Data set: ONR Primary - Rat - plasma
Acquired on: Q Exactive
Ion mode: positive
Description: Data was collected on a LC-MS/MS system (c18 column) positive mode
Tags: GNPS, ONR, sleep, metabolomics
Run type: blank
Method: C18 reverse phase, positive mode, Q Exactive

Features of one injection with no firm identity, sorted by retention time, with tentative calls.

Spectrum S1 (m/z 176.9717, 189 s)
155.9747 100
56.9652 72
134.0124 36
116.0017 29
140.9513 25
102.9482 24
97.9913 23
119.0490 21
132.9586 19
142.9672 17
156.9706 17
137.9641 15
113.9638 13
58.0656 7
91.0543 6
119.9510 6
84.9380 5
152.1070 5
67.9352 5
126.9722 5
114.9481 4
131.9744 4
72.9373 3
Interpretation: Reads as inorganic or metal-containing ion. (p = 0.80)

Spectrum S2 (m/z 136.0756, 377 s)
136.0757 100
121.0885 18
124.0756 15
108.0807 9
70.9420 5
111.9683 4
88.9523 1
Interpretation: The ion is C8H10NO+.

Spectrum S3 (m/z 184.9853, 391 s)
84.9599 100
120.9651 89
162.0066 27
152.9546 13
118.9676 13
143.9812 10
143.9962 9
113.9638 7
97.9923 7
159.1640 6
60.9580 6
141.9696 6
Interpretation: Reads as inorganic or metal-containing ion. (p = 0.80)

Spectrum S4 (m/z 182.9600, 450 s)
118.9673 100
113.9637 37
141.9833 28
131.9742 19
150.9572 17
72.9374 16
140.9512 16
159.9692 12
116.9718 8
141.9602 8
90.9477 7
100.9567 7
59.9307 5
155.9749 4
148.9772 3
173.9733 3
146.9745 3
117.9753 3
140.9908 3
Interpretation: Reads as inorganic or metal-containing ion. (p = 0.80)

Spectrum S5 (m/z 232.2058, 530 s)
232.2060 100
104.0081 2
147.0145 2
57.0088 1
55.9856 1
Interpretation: The ion is C16H26N+. A better scan would help confirm this.

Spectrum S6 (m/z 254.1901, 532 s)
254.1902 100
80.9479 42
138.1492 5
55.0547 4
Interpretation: Best ion formula, uncertain: C18H24N+.

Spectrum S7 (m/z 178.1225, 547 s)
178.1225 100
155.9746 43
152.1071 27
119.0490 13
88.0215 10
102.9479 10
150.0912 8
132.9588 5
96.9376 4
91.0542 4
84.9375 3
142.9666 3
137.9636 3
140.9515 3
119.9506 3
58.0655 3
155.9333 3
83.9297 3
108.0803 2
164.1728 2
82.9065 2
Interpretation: Best ion formula, uncertain: C11H16NO+. This spectrum alone may not be enough to confirm it.

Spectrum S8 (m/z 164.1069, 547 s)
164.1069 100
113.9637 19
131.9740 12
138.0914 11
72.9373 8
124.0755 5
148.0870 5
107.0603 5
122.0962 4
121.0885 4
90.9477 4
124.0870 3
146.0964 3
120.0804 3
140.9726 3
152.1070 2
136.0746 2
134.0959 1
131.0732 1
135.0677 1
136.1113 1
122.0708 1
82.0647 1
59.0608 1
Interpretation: Ion C10H14NO+, likely [M+H]+ of C10H13NO; structure open.

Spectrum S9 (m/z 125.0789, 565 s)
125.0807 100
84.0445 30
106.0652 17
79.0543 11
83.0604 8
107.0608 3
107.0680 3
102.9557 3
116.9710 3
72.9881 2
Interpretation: Ion C7H10NO+, likely [M+H]+ of C7H9NO; structure open. The selected precursor is its M+1 isotope peak. (p = 0.91)

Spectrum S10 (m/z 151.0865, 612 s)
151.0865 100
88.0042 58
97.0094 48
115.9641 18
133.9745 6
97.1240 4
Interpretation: Best ion formula, uncertain: C8H11N2O+.

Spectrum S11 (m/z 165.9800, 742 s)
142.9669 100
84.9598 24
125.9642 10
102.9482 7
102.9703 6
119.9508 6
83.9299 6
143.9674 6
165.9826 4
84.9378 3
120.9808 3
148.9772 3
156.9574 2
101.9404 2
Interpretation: Reads as inorganic or metal-containing ion. (p = 0.80)
